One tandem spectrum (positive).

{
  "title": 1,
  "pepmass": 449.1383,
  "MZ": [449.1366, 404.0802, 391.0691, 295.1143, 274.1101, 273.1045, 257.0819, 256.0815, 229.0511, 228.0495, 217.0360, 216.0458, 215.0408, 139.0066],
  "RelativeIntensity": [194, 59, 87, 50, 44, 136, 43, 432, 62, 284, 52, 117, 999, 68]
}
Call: Candidate ion formulas, none certain: C21H25N2O7S+ (score 0.13, explains 95%). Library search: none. Retention 213 s.

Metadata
Study organism: Homo sapiens
Instrument: maXis
Method: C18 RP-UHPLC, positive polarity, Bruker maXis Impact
Extract: ethanol
Title: CIAO C18-LC-MS/MS Positive Polarity
Repository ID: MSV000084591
